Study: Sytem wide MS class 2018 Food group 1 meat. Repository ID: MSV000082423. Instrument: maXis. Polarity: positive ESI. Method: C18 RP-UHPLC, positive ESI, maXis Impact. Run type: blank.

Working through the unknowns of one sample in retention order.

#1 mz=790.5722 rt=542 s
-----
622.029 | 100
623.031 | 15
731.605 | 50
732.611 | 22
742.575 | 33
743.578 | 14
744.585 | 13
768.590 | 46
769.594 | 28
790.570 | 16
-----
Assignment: Ion formula probably C44H82NNaO7P+. A better scan would help confirm this. Much of the strong signal is not assigned to this ion.

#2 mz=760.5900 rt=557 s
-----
146.982 | 14
184.074 | 100 = C5H15NO4P+
185.076 | 10
195.003 | 7
226.947 | 5
705.484 | 20
760.581 | 7 = C42H83NO8P+ precursor
-----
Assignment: A weak lead: PC 34:1, C42H82NO8P, [M+H]+. A better scan would help confirm this. (p = 0.67)

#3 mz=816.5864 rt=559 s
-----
146.981 | 41
184.074 | 100
185.080 | 6 = C9H13O4+
633.521 | 15
634.525 | 7
694.511 | 5 = C38H74NNaO6P+
755.499 | 5
757.513 | 53 = C43H75NaO7P+ loss of C3H9N
758.519 | 27 = C43H76NaO7P+•
816.590 | 43 = C46H84NNaO7P+ precursor
-----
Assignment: Ion formula probably C46H84NNaO7P+. Likely class: Glycerophospholipids. (p = 0.85)

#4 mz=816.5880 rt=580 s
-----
146.982 | 69 = C2H5NaO4P+
184.074 | 65
279.267 | 18
611.541 | 10
633.521 | 22
634.520 | 7
757.512 | 100 = C43H75NaO7P+ loss of C3H9N
758.517 | 36
759.527 | 14 = C43H77NaO7P+ loss of C3H7N
816.588 | 86 = C46H84NNaO7P+ precursor
-----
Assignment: Ion formula probably C46H84NNaO7P+. (p = 0.66)

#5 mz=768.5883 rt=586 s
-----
124.999 | 3
146.982 | 5
184.073 | 100 = C5H15NO4P+
185.078 | 8
195.003 | 4
561.522 | 3
707.498 | 13
708.505 | 5
766.569 | 13
768.589 | 6 = C44H83NO7P+ precursor
-----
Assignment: Ion formula C44H83NO7P+; adduct and structure open. A better scan would help confirm this. (p = 0.92)

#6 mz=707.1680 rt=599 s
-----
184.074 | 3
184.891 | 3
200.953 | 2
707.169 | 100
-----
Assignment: Likely siloxane background ion. A better scan would help confirm this. (p = 0.93)

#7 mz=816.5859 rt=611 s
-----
146.982 | 77 = C2H5NaO4P+
184.073 | 60
216.924 | 10
279.272 | 14
611.548 | 6
633.527 | 16 = C43H69O3+
757.514 | 100 = C43H75NaO7P+ loss of C3H9N
758.521 | 30 = C43H76NaO7P+•
759.524 | 20
816.588 | 65 = C46H84NNaO7P+ precursor
-----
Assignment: Probably PC O-38:5, C46H84NO7P, as [M+Na]+. (p = 0.80)

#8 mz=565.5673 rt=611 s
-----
184.889 | 12
226.954 | 13
281.293 | 14
282.281 | 95 = C18H36NO+
283.283 | 23
299.306 | 22 = C18H39N2O+
309.327 | 13 = C20H41N2+
310.312 | 100 = C20H40NO+
311.313 | 31
327.335 | 38 = C20H43N2O+
-----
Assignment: [M+H]+ of C36H72N2O2; a weak lead is N-[2-(hexadecanoylamino)ethyl]octadecanamide, CCCCCCCCCCCCCCCCCC(=O)NCCNC(=O)CCCCCCCCCCCCCCC or something close to it. (p = 0.52).
Ranked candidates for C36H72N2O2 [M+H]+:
- N-[2-(hexadecanoylamino)ethyl]octadecanamide, CCCCCCCCCCCCCCCCCC(=O)NCCNC(=O)CCCCCCCCCCCCCCC (42%)
- none of these (58%)

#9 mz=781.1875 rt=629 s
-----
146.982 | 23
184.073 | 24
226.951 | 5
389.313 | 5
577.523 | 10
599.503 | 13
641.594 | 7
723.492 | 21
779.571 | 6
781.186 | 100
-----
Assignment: Likely siloxane background ion. A better scan would help confirm this. (p = 0.93)

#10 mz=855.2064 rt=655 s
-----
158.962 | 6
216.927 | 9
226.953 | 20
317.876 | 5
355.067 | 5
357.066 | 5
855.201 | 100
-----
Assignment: Likely siloxane background ion. A better scan would help confirm this. (p = 0.93)

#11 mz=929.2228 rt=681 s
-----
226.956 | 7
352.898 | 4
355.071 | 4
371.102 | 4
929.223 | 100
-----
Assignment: Likely siloxane background ion. A better scan would help confirm this. (p = 0.93)

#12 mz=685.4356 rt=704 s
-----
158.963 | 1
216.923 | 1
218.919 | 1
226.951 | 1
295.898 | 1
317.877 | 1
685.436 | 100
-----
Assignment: Ion formula C42H63NaO4P+; adduct and structure open. Another ion of the same compound would help confirm this.

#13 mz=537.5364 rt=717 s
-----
281.296 | 14 = C18H37N2+
282.280 | 100 = C18H36NO+
283.283 | 22
299.306 | 21 = C18H39N2O+
300.309 | 3
537.535 | 3 = C34H69N2O2+ precursor
-----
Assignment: [M+H]+ of C34H68N2O2; a weak lead is N-[2-(hexadecanoylamino)ethyl]hexadecanamide, CCCCCCCCCCCCCCCC(=O)NCCNC(=O)CCCCCCCCCCCCCCC or something close to it. Likely class: Fatty Acyls. (p = 0.68).
Ranked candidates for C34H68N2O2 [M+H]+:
- N-[2-(hexadecanoylamino)ethyl]hexadecanamide, CCCCCCCCCCCCCCCC(=O)NCCNC(=O)CCCCCCCCCCCCCCC (68%)
- none of these (32%)

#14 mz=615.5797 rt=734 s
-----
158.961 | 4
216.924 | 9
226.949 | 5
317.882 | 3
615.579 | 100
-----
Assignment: Likely inorganic or metal-containing ion. (p = 0.65)

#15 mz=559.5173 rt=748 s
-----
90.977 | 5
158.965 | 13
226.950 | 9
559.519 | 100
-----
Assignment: Likely inorganic or metal-containing ion. A better scan would help confirm this. (p = 0.70)

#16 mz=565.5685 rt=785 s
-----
158.964 | 7
226.952 | 12
282.278 | 100 = C18H36NO+
283.286 | 23
299.305 | 34 = C18H39N2O+
309.327 | 14 = C20H41N2+
310.310 | 98 = C20H40NO+
311.312 | 21
327.338 | 32 = C20H43N2O+
565.569 | 8 = C36H73N2O2+ precursor
-----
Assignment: [M+H]+ of C36H72N2O2; a weak lead is N-[2-(hexadecanoylamino)ethyl]octadecanamide, CCCCCCCCCCCCCCCCCC(=O)NCCNC(=O)CCCCCCCCCCCCCCC or something close to it. Likely class: Fatty Acyls. (p = 0.56).
Ranked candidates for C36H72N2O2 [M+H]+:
- N-[2-(hexadecanoylamino)ethyl]octadecanamide, CCCCCCCCCCCCCCCCCC(=O)NCCNC(=O)CCCCCCCCCCCCCCC (56%)
- none of these (44%)

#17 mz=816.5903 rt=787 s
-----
86.097 | 11 = C5H12N+
146.981 | 70 = C2H5NaO4P+
184.074 | 42
611.548 | 10
633.523 | 21
634.527 | 10
757.514 | 100 = C43H75NaO7P+ loss of C3H9N
758.519 | 58 = C43H76NaO7P+•
759.516 | 19
816.588 | 94 = C46H84NNaO7P+ precursor
-----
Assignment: Ion formula probably C46H84NNaO7P+. Likely class: Glycerophospholipids. (p = 0.66)

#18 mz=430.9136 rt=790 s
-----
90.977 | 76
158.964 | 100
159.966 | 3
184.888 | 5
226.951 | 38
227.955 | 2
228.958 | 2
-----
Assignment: Likely inorganic or metal-containing ion. (p = 0.80)

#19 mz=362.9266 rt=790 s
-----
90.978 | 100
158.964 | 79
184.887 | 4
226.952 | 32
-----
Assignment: Likely inorganic or metal-containing ion. (p = 0.80)

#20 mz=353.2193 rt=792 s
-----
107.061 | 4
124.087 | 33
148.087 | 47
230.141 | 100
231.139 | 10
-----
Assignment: Ranked ion formulas (unconfirmed): C17H29N4O4+ 0.37. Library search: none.

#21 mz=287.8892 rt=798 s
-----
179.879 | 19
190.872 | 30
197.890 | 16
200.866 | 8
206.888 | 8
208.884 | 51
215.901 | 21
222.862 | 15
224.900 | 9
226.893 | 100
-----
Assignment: Likely inorganic or metal-containing ion. (p = 0.80)

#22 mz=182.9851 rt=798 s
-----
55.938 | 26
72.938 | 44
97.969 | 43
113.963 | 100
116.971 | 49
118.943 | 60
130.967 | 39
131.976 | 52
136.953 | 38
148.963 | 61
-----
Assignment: Likely inorganic or metal-containing ion. (p = 0.80)

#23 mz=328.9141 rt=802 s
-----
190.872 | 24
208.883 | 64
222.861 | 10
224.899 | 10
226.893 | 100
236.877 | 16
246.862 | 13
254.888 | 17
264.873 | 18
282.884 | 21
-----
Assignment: Likely inorganic or metal-containing ion. (p = 0.80)
